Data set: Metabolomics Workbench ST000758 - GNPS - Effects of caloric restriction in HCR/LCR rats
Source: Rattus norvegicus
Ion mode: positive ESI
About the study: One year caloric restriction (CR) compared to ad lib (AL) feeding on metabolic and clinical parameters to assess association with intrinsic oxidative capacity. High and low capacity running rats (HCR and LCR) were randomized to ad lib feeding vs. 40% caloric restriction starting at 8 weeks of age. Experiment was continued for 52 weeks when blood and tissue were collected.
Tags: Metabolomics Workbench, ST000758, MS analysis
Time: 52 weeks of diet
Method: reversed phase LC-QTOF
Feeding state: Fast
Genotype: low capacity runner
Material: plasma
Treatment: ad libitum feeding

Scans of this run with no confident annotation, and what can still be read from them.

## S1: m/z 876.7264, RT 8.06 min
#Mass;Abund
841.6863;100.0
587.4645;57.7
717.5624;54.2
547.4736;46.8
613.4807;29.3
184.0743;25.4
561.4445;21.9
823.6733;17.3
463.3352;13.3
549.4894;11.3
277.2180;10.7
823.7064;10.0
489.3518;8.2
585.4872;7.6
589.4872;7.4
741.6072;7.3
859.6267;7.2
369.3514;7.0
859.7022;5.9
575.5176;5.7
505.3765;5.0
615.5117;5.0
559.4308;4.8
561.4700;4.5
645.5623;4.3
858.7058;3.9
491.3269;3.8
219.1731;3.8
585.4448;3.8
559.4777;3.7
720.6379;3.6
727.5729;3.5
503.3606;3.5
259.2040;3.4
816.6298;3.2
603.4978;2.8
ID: Tentative composition C53H98NO8+.
Peak assignments: 184.0743 = C9H12O4+•; 277.2180 = C18H29O2+; 369.3514 = C27H45+; 463.3352 = C35H43+; 547.4736 = C35H63O4+; 549.4894 = C35H65O4+; 561.4700 = C32H65O7+; 585.4872 = C38H65O4+; 587.4645 = C37H63O5+; 589.4872 = C37H65O5+; 645.5623 = C38H77O7+; 717.5624 = C44H77O7+; 823.7064 = C50H95O8+ (loss of C3H3N); 841.6863 = C53H93O7+ (loss of H2O + NH3); 859.7022 = C53H95O8+ (loss of NH3)

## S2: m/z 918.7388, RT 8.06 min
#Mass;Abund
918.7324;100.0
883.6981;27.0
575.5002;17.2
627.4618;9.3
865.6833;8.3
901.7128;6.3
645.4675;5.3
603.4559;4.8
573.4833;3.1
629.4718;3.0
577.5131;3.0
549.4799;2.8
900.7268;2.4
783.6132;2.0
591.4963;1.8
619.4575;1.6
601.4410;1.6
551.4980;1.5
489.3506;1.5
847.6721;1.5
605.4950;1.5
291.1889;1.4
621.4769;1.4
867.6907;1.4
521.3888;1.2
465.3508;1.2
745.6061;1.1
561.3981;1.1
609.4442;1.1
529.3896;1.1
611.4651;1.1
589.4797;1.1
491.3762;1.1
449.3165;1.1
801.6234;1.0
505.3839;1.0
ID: Tentative composition C55H100NO9+.
Peak assignments: 465.3508 = C35H45+; 489.3506 = C37H45+; 529.3896 = C33H53O5+; 561.3981 = C30H57O9+; 575.5002 = C37H67O4+; 591.4963 = C37H67O5+; 605.4950 = C34H69O8+; 619.4575 = C37H63O7+; 621.4769 = C37H65O7+; 847.6721 = C51H91O9+ (loss of C4H9N); 883.6981 = C55H95O8+ (loss of H2O + NH3); 900.7268 = C55H98NO8+ (loss of H2O); 901.7128 = C55H97O9+ (loss of NH3); 918.7324 = precursor

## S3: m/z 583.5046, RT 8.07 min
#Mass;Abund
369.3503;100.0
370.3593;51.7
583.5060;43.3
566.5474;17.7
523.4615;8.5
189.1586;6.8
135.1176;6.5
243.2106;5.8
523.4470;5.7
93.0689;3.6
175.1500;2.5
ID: Tentative composition C39H67O3+.
Peak assignments: 135.1176 = C10H15+; 243.2106 = C18H27+; 369.3503 = C27H45+; 370.3593 = C27H46+•; 583.5060 = precursor
Candidates for C39H66O3 [M+H]+, with the chance of each: CC(C)CCCC(C)C1CCC2C3CC=C4CC(OC(=O)CCCCCCCCCCC=O)CCC4(C)C3CCC12C (in silico) (0.14); not listed (0.86)

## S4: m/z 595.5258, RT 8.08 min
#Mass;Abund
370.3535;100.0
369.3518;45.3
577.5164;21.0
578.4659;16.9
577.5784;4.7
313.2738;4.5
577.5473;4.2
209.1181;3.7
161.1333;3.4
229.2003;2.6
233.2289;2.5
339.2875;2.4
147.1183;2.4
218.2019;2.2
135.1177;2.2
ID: Tentative composition C37H71O5+. Much of the strong signal is not assigned to this ion.

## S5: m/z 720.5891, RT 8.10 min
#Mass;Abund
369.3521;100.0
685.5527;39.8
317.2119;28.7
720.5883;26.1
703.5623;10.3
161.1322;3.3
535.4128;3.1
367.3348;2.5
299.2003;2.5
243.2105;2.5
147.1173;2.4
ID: Tentatively CCCCCC(O)C=CC1C(=O)C=CC1CC=CCCCC(=O)OC1CCC2(C)C(=CCC3C2CCC2(C)C(C(C)CCCC(C)C)CCC32)C1 (C47H74O4, [M+NH4]+).
Peak assignments: 317.2119 = C20H29O3+; 369.3521 = C27H45+; 685.5527 = C47H73O3+ (loss of H2O + NH3); 703.5623 = C47H75O4+ (loss of NH3); 720.5883 = precursor
Candidates for C47H74O4 [M+NH4]+, with the chance of each: CCCCCC(O)C=CC1C(=O)C=CC1CC=CCCCC(=O)OC1CCC2(C)C(=CCC3C2CCC2(C)C(C(C)CCCC(C)C)CCC32)C1 (0.60); not listed (0.40)

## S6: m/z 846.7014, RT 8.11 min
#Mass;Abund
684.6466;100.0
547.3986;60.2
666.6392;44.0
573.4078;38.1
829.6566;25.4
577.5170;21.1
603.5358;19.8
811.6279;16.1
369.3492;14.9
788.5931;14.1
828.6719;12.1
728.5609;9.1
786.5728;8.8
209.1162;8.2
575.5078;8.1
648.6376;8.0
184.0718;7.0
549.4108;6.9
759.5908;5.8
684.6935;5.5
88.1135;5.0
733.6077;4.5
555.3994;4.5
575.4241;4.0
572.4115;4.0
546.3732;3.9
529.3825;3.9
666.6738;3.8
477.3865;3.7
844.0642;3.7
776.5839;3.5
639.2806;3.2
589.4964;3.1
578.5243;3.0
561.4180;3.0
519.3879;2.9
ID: [M+H]+ of HexCer 42:0;O4, C48H95NO10.

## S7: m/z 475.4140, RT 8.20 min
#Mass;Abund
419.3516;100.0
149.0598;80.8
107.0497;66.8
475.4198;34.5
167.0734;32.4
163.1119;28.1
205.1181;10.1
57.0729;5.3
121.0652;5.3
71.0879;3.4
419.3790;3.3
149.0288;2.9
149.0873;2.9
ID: Tentatively octadecyl 3-(3-tert-butyl-4-hydroxyphenyl)propanoate, CCCCCCCCCCCCCCCCCCOC(=O)CCc1ccc(O)c(C(C)(C)C)c1 or a related isomer (C31H54O3, [M+H]+). Likely class: Fatty Acyls.
Peak assignments: 107.0497 = C7H7O+; 121.0652 = C8H9O+; 149.0598 = C9H9O2+; 163.1119 = C11H15O+; 419.3516 = C27H47O3+ (loss of C4H8); 475.4198 = precursor
Candidates for C31H54O3 [M+H]+, with the chance of each: octadecyl 3-(3-tert-butyl-4-hydroxyphenyl)propanoate, CCCCCCCCCCCCCCCCCCOC(=O)CCc1ccc(O)c(C(C)(C)C)c1 (0.58); tetradecyl 3-(3,5-ditert-butyl-4-hydroxyphenyl)propanoate, CCCCCCCCCCCCCCOC(=O)CCc1cc(C(C)(C)C)c(O)c(C(C)(C)C)c1 (0.06); octadecan-2-yl 3-(3-tert-butyl-4-hydroxyphenyl)propanoate, CCCCCCCCCCCCCCCCC(C)OC(=O)CCc1ccc(O)c(C(C)(C)C)c1 (0.04); octadecyl 3-(2-tert-butyl-4-hydroxyphenyl)propanoate, CCCCCCCCCCCCCCCCCCOC(=O)CCc1ccc(O)cc1C(C)(C)C (0.04); not listed (0.28)

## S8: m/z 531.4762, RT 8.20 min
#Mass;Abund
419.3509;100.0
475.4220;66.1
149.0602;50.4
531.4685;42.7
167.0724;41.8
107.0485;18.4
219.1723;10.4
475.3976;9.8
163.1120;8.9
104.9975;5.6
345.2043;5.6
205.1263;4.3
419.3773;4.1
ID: Likely Irganox 1076, CCCCCCCCCCCCCCCCCCOC(=O)CCc1cc(C(C)(C)C)c(O)c(C(C)(C)C)c1 or a close isomer (C35H62O3, [M+H]+). A better scan would help confirm this.
Peak assignments: 107.0485 = C7H7O+; 149.0602 = C9H9O2+; 163.1120 = C11H15O+; 419.3509 = C27H47O3+
Candidates for C35H62O3 [M+H]+, with the chance of each: Irganox 1076, CCCCCCCCCCCCCCCCCCOC(=O)CCc1cc(C(C)(C)C)c(O)c(C(C)(C)C)c1 (0.39); octadecyl 3-(2,6-ditert-butyl-4-hydroxyphenyl)propanoate, CCCCCCCCCCCCCCCCCCOC(=O)CCc1c(C(C)(C)C)cc(O)cc1C(C)(C)C (0.06); not listed (0.55)

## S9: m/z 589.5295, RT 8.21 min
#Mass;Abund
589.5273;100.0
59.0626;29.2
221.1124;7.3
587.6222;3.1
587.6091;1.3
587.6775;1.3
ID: Composition C37H69N2O3+; not identified further. Another ion of the same compound would help confirm this.

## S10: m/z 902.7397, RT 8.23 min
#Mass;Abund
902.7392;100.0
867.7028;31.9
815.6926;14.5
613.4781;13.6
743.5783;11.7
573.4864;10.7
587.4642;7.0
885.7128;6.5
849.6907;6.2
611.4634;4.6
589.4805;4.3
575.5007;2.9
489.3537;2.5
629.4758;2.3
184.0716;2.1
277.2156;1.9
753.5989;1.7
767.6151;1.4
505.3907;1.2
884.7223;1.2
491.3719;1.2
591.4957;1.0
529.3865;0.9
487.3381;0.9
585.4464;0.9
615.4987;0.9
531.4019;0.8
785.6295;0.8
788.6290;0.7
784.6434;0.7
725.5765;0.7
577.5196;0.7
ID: Tentative composition C55H100NO8+.
Peak assignments: 277.2156 = C18H29O2+; 489.3537 = C37H45+; 573.4864 = C37H65O4+; 575.5007 = C37H67O4+; 587.4642 = C37H63O5+; 589.4805 = C37H65O5+; 629.4758 = C39H65O6+; 743.5783 = C46H79O7+; 849.6907 = C55H93O6+ (loss of 2 H2O + NH3); 867.7028 = C55H95O7+ (loss of H2O + NH3); 885.7128 = C55H97O8+ (loss of NH3); 902.7392 = precursor

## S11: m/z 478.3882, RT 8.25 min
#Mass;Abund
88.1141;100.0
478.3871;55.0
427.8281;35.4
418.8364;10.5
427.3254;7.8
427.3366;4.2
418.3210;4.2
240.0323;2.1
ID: Tentative composition C29H52NO4+. A better scan would help confirm this. Much of the strong signal is not assigned to this ion.

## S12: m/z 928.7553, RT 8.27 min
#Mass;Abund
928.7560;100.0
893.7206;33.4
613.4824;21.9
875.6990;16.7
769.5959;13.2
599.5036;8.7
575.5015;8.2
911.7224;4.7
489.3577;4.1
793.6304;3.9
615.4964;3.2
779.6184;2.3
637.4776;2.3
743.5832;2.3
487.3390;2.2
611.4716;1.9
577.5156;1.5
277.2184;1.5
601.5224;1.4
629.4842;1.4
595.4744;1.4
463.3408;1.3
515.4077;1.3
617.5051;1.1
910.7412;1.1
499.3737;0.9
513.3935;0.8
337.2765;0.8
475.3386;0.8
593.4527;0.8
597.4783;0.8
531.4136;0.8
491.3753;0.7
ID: Tentative composition C57H102NO8+.
Peak assignments: 277.2184 = C18H29O2+; 489.3577 = C30H49O5+; 575.5015 = C37H67O4+; 577.5156 = C37H69O4+; 595.4744 = C39H63O4+; 599.5036 = C39H67O4+; 601.5224 = C39H69O4+; 611.4716 = C39H63O5+; 613.4824 = C39H65O5+; 615.4964 = C39H67O5+; 743.5832 = C46H79O7+; 769.5959 = C48H81O7+; 893.7206 = C57H97O7+ (loss of H2O + NH3); 928.7560 = precursor

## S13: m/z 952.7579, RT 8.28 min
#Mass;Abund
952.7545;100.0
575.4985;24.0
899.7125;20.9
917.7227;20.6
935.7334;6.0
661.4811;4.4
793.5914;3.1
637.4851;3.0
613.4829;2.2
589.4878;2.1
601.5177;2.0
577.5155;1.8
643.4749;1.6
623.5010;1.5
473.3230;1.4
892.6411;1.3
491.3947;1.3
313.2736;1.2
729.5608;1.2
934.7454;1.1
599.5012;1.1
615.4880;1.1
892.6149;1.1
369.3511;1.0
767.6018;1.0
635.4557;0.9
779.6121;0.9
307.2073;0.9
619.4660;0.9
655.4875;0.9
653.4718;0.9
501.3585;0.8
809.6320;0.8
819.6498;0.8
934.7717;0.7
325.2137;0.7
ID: Precursor loses NH3 to 935.7334, H2O + NH3 to 917.7227. No confident formula. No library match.

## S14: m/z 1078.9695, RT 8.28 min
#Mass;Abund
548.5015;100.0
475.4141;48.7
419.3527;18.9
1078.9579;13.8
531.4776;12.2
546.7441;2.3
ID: Tentative composition C70H128NO6+. Another ion of the same compound would help confirm this.

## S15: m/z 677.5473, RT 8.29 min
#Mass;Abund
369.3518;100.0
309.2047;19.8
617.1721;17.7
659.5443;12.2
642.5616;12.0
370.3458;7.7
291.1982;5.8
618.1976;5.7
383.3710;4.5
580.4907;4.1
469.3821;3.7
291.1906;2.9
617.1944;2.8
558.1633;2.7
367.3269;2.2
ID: Tentative composition C45H73O4+. Another ion of the same compound would help confirm this.
Peak assignments: 309.2047 = C18H29O4+; 369.3518 = C27H45+; 659.5443 = C45H71O3+ (loss of H2O)

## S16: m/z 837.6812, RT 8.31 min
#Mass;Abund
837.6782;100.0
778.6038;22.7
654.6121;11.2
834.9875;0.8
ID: Probably SM 42:1;O2, C47H95N2O6P, as [M+Na]+.
Peak assignments: 778.6038 = C44H86NNaO6P+ (loss of C3H9N); 837.6782 = precursor
